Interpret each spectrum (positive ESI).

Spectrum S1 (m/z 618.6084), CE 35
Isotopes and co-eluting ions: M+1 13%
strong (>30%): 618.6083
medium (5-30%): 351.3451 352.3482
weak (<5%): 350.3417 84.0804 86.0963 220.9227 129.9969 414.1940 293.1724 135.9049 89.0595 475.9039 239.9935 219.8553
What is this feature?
Best ion formula, uncertain: C41H78NO2+. The selected precursor is its M+2 isotope peak. RT = 7.6 min

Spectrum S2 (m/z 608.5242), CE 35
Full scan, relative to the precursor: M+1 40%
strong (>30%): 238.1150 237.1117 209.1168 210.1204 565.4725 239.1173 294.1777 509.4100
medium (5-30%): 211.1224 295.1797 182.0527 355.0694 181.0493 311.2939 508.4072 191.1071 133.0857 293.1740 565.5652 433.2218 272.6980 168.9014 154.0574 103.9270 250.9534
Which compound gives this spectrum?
Likely formula C37H66O5 ([M+NH4]+, ion C37H70NO5+). RT = 7.6 min

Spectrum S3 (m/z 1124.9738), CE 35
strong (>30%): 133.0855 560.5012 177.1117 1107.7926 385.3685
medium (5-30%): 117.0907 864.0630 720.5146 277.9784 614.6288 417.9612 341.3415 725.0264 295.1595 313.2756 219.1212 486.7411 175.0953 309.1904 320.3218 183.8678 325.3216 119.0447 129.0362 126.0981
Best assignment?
Low-mass fragments fit 117.0907 C6H13O2+. The spectrum may be mixed. RT = 7.6 min

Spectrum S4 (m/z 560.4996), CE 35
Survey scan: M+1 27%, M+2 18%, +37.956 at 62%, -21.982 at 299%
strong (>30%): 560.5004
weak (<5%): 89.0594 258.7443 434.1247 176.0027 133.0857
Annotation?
Ion formula C34H67NNaO3+; adduct and structure open. Another ion of the same compound would help confirm this. RT = 7.7 min

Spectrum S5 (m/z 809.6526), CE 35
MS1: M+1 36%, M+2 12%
strong (>30%): 184.0730 [C5H15NO4P+]
weak (<5%): 809.6539 [precursor] 124.9995 [C2H6O4P+]
Which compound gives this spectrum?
Likely formula C47H89N2O6P ([M+H]+, ion C47H90N2O6P+). RT = 7.6 min

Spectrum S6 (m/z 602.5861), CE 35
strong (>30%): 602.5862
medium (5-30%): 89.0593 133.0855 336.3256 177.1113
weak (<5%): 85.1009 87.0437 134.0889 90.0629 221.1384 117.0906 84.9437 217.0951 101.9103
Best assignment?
Low-mass fragments fit 117.0906 C6H13O2+, 89.0593 C4H9O2+, 87.0437 C4H7O2+, 85.1009 C6H13+. The spectrum may be mixed. RT = 7.6 min

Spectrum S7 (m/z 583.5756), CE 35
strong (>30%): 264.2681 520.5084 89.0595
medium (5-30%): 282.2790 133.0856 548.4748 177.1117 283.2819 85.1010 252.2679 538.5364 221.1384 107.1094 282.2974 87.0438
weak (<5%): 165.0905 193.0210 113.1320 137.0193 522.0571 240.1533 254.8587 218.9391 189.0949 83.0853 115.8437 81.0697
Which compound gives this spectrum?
Low-mass fragments fit 89.0595 C4H9O2+, 87.0438 C4H7O2+, 85.1010 C6H13+. RT = 7.6 min

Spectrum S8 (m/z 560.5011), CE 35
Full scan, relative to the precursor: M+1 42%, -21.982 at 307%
strong (>30%): 560.5002 [precursor]
weak (<5%): 162.1402 [C12H18+•] 453.0664 89.0597 538.1814 128.1176 130.0860 [C6H12NO2+]
Best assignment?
Tentatively the lipid Cer 34:1;O2 (C34H67NO3, [M+Na]+). Another ion of the same compound would help confirm this. RT = 7.6 min

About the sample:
Organism or sample type: Homo sapiens
Mass spectrometer: Obitrap ID-X Tribrid
Decomposition stage: Fresh
Clinical group: deceased body donor
Material: tibial bone
Method: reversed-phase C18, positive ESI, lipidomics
Time: 2-10 days (fresh, pre-placement)
Data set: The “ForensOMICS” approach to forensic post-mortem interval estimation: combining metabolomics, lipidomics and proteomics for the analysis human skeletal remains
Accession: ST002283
